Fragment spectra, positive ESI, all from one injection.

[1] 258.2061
58.066; 2 | 62.060; 6 (C2H8NO+) | 74.931; 3 | 80.948; 9 | 81.070; 7 (C6H9+) | 82.945; 3 | 102.091; 100 (C5H12NO+) | 123.117; 29 (C9H15+) | 258.206; 60 (precursor)
-> Likely formula C14H27NO3 ([M+H]+, ion C14H28NO3+). Estimated probability 0.76. tR 96 s.
Candidates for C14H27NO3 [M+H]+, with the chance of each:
  6% CCC(=O)OC1CC(C)(C)N(CCO)C(C)(C)C1 (in silico)
  6% CCOC(=O)C1CC(C)(C)N(CCO)C(C)(C)C1
  88% not listed

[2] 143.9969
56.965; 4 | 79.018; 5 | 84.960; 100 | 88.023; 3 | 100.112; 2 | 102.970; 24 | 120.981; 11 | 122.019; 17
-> Likely inorganic or metal-containing ion. Estimated probability 0.80. tR 96 s.

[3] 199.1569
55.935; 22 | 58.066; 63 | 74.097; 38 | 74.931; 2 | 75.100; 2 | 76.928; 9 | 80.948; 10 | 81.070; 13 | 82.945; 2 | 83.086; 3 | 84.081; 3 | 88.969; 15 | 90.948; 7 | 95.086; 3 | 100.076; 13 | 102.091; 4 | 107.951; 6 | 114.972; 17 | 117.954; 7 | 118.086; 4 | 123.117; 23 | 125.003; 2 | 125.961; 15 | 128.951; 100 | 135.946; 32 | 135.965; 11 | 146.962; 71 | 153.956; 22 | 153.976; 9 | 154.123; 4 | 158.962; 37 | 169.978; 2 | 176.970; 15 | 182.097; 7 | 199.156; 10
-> Small ions: 123.117 C9H15+, 74.097 C4H12N+, 58.066 C3H8N+. tR 97 s.

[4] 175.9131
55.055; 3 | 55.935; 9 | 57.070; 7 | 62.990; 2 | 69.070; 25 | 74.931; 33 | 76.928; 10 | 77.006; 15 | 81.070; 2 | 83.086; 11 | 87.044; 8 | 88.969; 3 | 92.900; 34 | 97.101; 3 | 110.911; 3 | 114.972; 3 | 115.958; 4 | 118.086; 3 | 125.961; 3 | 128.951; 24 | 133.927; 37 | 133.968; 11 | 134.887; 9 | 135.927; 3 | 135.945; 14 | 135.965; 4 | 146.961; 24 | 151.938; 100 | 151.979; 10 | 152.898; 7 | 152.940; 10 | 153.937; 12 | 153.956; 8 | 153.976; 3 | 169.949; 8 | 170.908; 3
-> Likely inorganic or metal-containing ion. Estimated probability 0.80. tR 97 s.

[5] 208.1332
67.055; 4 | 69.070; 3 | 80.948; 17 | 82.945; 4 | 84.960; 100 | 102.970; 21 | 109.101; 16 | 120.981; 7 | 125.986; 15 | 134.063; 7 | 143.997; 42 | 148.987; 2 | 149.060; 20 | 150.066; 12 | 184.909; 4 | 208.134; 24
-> Tentative composition C12H18NO2+. Much of the strong signal is not assigned to this ion. tR 99 s.

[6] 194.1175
58.066; 14 (C3H8N+) | 59.050; 4 (C3H7O+) | 89.060; 2 | 107.049; 2 (C7H7O+ loss of C4H9NO) | 135.044; 50 (C8H7O2+ loss of C3H9N) | 136.048; 1 | 147.084; 1 | 148.087; 5 | 149.080; 4 | 194.118; 100 (precursor)
-> Likely formula C11H16NO2 ([M]+, ion C11H16NO2+). Estimated probability 0.86. tR 100 s.
Candidates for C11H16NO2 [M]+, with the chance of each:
  57% (4-carboxyphenyl)methyl-trimethylazanium, C[N+](C)(C)Cc1ccc(C(=O)O)cc1
  6% (3-carboxyphenyl)methyl-trimethylazanium, C[N+](C)(C)Cc1cccc(C(=O)O)c1
  37% not listed

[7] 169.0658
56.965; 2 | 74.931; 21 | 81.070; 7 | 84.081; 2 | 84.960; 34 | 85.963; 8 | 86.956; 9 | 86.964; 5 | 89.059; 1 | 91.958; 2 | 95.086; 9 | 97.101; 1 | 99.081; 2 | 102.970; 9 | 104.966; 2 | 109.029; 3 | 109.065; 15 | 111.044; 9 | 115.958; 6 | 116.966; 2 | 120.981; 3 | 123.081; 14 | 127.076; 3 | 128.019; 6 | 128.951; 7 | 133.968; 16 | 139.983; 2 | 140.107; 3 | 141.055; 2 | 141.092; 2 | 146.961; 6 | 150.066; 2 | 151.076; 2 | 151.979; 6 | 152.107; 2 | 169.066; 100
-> Tentative composition C7H14NaOS+. Another ion of the same compound would help confirm this. tR 100 s.

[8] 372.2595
80.948; 12 | 89.060; 84 (C4H9O2+) | 103.039; 4 | 133.086; 100 (C6H13O3+) | 134.089; 3 | 177.112; 24 (C8H17O4+) | 197.206; 3 | 283.176; 5 (C12H27O7+ loss of C4H11NO) | 327.201; 68 (C14H31O8+ loss of C2H7N) | 328.204; 3 | 372.257; 4 (precursor)
-> Likely formula C16H34O8 ([M+NH4]+, ion C16H38NO8+). Estimated probability 0.87. tR 102 s.
Candidates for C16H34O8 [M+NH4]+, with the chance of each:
  30% CCOCCOCCOCCOCCOCCOCCOCCO
  5% CCC(O)COCCOCCOCCOCCOCCOCCO
  65% not listed

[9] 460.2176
58.066; 3 | 81.070; 12 (C6H9+) | 84.081; 9 (C5H10N+) | 99.044; 7 (C5H7O2+) | 101.023; 3 | 102.091; 8 (C5H12NO+) | 123.117; 45 (C9H15+) | 145.050; 20 (C6H9O4+) | 159.029; 4 | 162.076; 5 (C6H12NO4+) | 202.107; 100 (C9H16NO4+) | 203.055; 15 (C8H11O6+) | 203.111; 4 | 220.082; 3 | 228.124; 3 | 260.113; 68 (C11H18NO6+) | 261.115; 6 | 460.218; 54 (precursor)
-> Tentative composition C21H34NO10+. Estimated probability 0.58. tR 103 s.
Candidates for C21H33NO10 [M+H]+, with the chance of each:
  11% CC1(C)CC(OC(=O)CCC(=O)O)CC(C)(C)N1CCOC(=O)CCC(=O)OCC(=O)O (in silico)
  89% not listed

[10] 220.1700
58.066; 3 (C3H8N+) | 74.097; 11 (C4H12N+) | 81.070; 3 (C6H9+) | 89.085; 2 | 90.976; 8 | 102.091; 6 (C5H12NO+) | 105.070; 2 | 123.117; 2 | 164.107; 13 (C10H14NO+ loss of C4H8) | 176.106; 6 | 177.114; 3 | 178.123; 54 (C11H16NO+ loss of C3H6) | 179.050; 3 | 188.107; 65 | 189.110; 4 | 190.123; 6 (C12H16NO+ loss of C2H6) | 191.131; 30 (C12H17NO+•) | 192.137; 9 (C12H18NO+ loss of C2H4) | 202.122; 8 | 205.147; 40 (C13H19NO+•) | 220.170; 100 (precursor)
-> Likely formula C14H21NO ([M+H]+, ion C14H22NO+). Estimated probability 0.83. tR 103 s.

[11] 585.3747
58.066; 3 | 80.948; 2 | 81.070; 11 (C6H9+) | 84.081; 25 (C5H10N+) | 102.091; 87 (C5H12NO+) | 123.117; 23 (C9H15+) | 128.107; 4 | 145.050; 14 (C6H9O4+) | 166.159; 7 (C11H20N+) | 184.169; 39 (C11H22NO+) | 202.107; 100 (C9H16NO4+) | 203.112; 2 | 228.123; 6 (C11H18NO4+) | 284.185; 31 (C15H26NO4+) | 285.181; 3 | 302.196; 9 (C15H28NO5+) | 385.270; 9 (C20H37N2O5+) | 485.290; 3 | 585.376; 65 (precursor)
-> Tentative composition C30H53N2O9+. This scan alone may not settle the call. Estimated probability 0.73. tR 103 s.

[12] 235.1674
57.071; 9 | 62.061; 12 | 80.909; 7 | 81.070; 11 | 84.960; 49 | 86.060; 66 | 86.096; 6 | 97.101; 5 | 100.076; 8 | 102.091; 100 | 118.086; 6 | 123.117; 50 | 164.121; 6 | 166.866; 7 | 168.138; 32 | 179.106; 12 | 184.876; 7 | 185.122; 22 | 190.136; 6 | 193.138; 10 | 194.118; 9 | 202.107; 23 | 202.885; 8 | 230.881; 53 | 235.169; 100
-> Tentative composition C15H23O2+. This scan alone may not settle the call. Much of the strong signal is not assigned to this ion. tR 105 s.

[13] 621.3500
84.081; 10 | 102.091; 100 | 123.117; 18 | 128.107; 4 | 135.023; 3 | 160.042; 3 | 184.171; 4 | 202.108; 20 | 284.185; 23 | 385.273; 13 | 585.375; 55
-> Losses from the precursor: HCl to 585.375. Small ions: 123.117 C9H15+, 84.081 C5H10N+. tR 106 s.

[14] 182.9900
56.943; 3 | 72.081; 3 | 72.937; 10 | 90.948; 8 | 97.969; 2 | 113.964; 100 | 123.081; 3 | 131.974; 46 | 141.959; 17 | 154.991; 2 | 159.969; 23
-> Likely inorganic or metal-containing ion. Estimated probability 0.80. tR 106 s.

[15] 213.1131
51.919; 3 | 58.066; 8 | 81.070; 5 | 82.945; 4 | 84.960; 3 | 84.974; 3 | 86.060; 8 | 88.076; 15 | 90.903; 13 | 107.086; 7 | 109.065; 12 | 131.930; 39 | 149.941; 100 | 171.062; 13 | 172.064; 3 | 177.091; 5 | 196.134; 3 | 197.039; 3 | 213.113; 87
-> Likely inorganic or metal-containing ion. Estimated probability 0.80. tR 107 s.

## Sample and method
Source given for the study: environmental samples
Mass spectrometer: Q Exactive
Preparation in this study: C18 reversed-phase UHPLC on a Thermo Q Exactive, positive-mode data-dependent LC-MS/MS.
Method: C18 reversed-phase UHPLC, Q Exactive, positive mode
Study: EMP 500 Metabolomics
Keywords: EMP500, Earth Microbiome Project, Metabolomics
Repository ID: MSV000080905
